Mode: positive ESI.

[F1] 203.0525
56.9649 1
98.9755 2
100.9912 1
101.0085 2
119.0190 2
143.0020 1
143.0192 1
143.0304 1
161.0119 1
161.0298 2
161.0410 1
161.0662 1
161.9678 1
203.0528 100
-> Ion formula probably C6H12NaO6+. The call may need more than this one scan.

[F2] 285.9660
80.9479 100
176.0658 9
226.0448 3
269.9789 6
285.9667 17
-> Reads as inorganic or metal-containing ion.

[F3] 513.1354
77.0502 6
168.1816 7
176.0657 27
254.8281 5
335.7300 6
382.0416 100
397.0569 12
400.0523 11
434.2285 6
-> Formula candidates: C22H29N2O8S2+ (score 0.30, explains 65%).

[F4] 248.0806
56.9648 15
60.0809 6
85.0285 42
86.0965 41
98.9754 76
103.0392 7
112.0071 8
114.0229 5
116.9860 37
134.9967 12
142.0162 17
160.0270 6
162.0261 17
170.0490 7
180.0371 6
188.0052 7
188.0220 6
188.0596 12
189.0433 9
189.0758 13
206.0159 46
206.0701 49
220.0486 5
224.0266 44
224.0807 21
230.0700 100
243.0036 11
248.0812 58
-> Mass differences fit H2O to 230.0700, C2H2O to 206.0701, C2H4O2 to 188.0596. By mass alone: 103.0392 C4H7O3+, 86.0965 C5H12N+, 85.0285 C4H5O2+, 60.0809 C3H10N+. Possible markers: 86.0965 (leucine or isoleucine immonium), 85.0285 (the acylcarnitine marker).

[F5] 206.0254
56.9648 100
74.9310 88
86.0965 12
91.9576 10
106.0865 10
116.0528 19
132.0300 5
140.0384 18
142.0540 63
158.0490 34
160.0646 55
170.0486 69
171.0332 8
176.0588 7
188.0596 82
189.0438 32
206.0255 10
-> Mass differences fit HCl to 170.0486.

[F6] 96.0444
68.0495 1 C4H6N+ (CO lost)
68.0576 1
79.0418 3 C5H5N+•
96.0445 100 precursor
-> Ion C5H6NO+, likely [M+H]+ of C5H5NO; structure open.
Possible structures for C5H5NO [M+H]+ (probability): 14% Pyridine-N-oxide, [O-][n+]1ccccc1; 86% none of these

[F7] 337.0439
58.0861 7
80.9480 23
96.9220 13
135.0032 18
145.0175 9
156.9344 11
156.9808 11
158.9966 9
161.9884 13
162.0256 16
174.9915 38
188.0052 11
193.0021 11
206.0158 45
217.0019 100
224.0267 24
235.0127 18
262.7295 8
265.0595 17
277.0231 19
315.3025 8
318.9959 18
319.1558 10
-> Mass differences fit C2H4O2 to 277.0231, C6H10O5 to 174.9915, C6H12O6 to 156.9808.

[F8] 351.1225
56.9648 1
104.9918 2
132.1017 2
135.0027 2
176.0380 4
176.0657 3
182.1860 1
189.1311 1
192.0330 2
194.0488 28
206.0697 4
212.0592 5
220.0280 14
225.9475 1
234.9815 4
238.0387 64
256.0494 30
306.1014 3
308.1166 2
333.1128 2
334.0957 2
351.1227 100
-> Formula candidates: C13H23N2O7S+ (score 0.22, explains 81%).

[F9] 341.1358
73.0469 8
80.9479 15
84.9016 5
91.0574 6
135.0029 10
152.1528 5
210.0049 5
222.8007 5
268.9570 17
323.1255 95 C18H20NaO4+ (H2O lost)
324.9875 7
341.1360 100 precursor
-> Ion formula probably C18H22NaO5+.

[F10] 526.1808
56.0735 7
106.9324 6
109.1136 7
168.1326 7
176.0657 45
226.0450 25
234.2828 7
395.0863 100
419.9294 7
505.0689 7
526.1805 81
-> Formula candidates: C28H33NO5PS+ (score 0.53, explains 54%). Top candidate: [M+H]+ of C28H32NO5PS.

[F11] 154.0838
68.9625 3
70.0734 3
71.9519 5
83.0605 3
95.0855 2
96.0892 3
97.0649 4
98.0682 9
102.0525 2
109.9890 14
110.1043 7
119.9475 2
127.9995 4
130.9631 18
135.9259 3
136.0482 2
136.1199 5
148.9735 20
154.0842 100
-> The ion is C6H13NNaO2+. Another ion of the same compound would help confirm this.

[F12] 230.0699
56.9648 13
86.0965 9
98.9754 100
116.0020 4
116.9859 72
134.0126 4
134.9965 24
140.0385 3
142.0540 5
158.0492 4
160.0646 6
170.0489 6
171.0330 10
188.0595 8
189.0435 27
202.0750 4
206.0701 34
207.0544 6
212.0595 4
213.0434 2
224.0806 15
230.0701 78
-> Likely calcium adduct ion: CaC8H16NO4+.

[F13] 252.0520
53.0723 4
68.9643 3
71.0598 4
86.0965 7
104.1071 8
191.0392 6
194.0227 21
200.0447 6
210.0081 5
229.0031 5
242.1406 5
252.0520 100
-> By mass alone: 86.0965 C5H12N+. Possible markers: 86.0965 (leucine or isoleucine immonium).

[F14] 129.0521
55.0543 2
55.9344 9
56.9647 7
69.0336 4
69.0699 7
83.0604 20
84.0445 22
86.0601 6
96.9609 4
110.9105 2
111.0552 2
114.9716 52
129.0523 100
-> Ion formula probably C4H10NaO3+. The call may need more than this one scan.

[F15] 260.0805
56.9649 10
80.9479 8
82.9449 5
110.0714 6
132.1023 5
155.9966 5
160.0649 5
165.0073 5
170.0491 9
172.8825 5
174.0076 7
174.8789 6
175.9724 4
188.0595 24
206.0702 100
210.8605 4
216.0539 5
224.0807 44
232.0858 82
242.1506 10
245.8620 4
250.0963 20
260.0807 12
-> Mass differences fit CO to 232.0858. By mass alone: 132.1023 C6H14NO2+, 110.0714 C5H8N3+.

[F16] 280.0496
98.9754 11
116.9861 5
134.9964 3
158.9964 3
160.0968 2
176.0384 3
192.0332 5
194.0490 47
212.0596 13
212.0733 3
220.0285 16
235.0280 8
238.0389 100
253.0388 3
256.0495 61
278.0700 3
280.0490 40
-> Likely calcium adduct ion: CaC11H14NO5+.

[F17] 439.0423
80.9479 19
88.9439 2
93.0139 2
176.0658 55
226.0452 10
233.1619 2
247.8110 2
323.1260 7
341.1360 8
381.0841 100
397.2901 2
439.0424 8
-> Formula candidates: C19H17ClN4NaOS2+ (score 0.10, explains 61%).

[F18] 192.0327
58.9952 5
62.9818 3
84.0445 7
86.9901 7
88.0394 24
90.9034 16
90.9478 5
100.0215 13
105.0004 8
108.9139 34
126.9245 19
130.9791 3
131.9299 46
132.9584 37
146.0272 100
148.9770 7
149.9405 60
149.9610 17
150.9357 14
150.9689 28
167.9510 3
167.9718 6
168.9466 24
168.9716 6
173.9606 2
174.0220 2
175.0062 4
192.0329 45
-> Ion C6H10NO4S+, likely [M+H]+ of C6H9NO4S; structure open. Much of the strong signal is not assigned to this ion.

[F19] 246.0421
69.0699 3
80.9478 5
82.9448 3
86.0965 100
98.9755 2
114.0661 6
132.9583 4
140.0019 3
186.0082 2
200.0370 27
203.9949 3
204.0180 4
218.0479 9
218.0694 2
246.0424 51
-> Formula candidates: C9H12NO5S+ (score 0.17, explains 35%). Mass differences fit CH2O2 to 200.0370.
